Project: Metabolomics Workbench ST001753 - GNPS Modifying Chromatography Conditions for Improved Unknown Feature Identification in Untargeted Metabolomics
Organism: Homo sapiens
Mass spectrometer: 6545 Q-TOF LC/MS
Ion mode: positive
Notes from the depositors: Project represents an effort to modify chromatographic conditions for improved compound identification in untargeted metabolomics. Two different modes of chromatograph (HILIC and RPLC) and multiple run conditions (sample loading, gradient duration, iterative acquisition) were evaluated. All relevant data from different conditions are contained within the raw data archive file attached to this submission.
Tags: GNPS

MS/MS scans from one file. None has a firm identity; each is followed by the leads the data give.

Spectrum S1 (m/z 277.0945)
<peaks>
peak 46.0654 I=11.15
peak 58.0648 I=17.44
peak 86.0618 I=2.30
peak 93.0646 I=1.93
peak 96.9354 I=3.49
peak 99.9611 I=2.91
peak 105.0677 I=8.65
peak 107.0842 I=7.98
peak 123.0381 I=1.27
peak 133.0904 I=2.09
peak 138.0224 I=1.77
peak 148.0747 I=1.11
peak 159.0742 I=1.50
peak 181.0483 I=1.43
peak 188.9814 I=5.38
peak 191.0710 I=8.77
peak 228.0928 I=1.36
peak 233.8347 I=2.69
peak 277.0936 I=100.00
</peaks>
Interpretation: By mass alone: 58.0648 C3H8N+, 46.0654 C2H8N+.

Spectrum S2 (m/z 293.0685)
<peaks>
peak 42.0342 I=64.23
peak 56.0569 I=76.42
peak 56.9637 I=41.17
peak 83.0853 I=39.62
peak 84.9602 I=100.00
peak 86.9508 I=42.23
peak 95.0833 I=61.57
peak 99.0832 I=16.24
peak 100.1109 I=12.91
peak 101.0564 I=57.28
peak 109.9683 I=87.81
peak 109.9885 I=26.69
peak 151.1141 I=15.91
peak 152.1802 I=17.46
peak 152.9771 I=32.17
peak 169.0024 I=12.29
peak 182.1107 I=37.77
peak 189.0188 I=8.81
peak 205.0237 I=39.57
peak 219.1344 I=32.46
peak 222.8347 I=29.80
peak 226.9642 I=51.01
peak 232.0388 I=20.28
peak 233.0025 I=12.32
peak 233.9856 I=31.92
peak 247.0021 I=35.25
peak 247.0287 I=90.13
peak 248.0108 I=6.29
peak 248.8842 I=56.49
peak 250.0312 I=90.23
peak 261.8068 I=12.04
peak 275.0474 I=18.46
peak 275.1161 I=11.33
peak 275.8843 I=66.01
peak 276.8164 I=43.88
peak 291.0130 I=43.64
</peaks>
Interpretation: By mass alone: 83.0853 C6H11+, 42.0342 C2H4N+.

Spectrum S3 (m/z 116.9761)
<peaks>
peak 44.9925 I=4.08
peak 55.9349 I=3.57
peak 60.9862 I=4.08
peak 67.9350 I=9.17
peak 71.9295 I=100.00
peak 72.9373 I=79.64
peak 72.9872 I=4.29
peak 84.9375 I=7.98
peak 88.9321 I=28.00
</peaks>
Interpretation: Reads as inorganic or metal-containing ion.

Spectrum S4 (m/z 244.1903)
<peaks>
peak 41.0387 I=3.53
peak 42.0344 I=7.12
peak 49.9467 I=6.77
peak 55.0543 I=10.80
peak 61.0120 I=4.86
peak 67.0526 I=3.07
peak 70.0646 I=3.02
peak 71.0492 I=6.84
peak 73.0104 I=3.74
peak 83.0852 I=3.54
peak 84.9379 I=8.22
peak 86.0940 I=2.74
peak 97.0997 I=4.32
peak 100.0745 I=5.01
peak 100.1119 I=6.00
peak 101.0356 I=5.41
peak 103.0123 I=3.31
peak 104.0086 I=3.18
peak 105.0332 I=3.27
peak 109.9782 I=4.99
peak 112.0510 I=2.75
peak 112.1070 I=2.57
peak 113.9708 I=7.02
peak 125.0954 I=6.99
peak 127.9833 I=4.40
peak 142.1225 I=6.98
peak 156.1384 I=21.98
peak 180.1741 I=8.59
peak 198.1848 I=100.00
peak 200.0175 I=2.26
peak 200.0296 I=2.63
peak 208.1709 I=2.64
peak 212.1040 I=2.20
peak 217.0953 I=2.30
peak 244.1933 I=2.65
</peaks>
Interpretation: C13H26NO3+; most likely C13H25NO3 as [M+H]+. No structure assigned. Class: Carboxylic acids and derivatives.
Assigned peaks: 42.0344 = C2H4N+ | 55.0543 = C4H7+ | 71.0492 = C4H7O+ | 100.0745 = C5H10NO+ | 100.1119 = C6H14N+ | 125.0954 = C8H13O+ | 142.1225 = C8H16NO+ | 156.1384 = C9H18NO+ | 180.1741 = C12H22N+ | 198.1848 = C12H24NO+

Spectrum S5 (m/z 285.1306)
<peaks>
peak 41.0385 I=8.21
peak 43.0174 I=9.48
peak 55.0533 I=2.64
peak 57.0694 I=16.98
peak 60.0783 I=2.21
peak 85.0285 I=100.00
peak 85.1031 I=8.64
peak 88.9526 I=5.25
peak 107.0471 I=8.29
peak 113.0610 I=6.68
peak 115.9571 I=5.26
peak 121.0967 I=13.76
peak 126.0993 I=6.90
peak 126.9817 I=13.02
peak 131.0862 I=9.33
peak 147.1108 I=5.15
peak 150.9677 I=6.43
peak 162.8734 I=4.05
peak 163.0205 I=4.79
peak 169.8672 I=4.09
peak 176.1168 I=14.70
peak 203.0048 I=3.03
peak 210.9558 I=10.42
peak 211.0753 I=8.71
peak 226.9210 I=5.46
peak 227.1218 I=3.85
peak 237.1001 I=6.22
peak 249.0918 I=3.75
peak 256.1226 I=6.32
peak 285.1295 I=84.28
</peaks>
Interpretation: By mass alone: 121.0967 C4H13N2O2+, 85.0285 C4H5O2+, 57.0694 C4H9+, 43.0174 C2H3O+, 41.0385 C3H5+.

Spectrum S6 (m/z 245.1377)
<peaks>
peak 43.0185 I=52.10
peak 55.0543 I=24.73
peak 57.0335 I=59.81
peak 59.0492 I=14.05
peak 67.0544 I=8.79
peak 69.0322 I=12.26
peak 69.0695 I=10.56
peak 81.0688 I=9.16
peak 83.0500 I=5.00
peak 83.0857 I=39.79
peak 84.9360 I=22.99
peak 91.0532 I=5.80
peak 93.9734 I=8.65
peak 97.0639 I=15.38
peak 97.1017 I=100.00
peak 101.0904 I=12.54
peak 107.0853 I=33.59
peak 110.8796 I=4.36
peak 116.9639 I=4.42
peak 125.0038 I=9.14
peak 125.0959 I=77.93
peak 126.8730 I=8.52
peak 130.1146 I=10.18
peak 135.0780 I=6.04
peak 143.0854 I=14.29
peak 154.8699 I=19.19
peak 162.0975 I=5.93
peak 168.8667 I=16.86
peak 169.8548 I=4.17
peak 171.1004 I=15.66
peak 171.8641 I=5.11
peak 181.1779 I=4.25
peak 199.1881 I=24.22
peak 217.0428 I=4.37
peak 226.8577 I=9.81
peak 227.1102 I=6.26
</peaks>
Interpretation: Ion formula probably C12H21O5+.
Assigned peaks: 43.0185 = C2H3O+ | 55.0543 = C4H7+ | 57.0335 = C3H5O+ | 59.0492 = C3H7O+ | 67.0544 = C5H7+ | 69.0695 = C5H9+ | 81.0688 = C6H9+ | 83.0857 = C6H11+ | 91.0532 = C7H7+ | 97.0639 = C6H9O+ | 97.1017 = C7H13+ | 107.0853 = C8H11+ | 125.0959 = C8H13O+ | 143.0854 = C11H11+ | 171.1004 = C9H15O3+

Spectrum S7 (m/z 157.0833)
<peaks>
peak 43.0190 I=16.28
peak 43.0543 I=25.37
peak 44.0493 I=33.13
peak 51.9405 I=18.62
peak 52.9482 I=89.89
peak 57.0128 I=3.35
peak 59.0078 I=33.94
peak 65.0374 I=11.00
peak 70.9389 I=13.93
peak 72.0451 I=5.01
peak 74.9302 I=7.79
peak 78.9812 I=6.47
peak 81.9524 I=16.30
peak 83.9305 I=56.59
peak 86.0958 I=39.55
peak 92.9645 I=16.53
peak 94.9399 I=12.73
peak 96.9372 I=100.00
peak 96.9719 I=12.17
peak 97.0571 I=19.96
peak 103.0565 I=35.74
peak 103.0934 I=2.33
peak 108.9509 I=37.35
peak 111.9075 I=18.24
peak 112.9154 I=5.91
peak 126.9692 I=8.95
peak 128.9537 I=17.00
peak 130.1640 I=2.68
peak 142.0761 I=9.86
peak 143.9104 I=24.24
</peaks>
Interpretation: By mass alone: 43.0543 C3H7+.

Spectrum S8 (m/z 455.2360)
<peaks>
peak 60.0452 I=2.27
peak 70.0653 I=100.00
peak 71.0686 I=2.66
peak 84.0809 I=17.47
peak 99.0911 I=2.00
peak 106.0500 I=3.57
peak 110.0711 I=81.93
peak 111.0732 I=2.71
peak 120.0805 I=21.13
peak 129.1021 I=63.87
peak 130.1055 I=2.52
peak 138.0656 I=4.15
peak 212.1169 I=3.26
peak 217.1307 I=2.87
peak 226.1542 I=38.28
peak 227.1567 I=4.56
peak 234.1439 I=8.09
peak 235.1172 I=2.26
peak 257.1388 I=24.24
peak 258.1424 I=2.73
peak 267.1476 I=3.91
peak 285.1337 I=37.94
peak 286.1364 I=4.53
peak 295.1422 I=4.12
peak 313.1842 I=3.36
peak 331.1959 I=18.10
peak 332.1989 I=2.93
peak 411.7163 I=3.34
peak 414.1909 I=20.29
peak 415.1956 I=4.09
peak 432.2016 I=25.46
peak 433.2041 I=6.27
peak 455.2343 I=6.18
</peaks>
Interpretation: By mass alone: 129.1021 C6H13N2O+, 120.0805 C8H10N+, 110.0711 C5H8N3+, 84.0809 C5H10N+, 70.0653 C4H8N+. Often a marker: 120.0805 (phenylalanine immonium), 110.0711 (histidine immonium), 84.0809 (lysine or pipecolate immonium); isomers are possible.
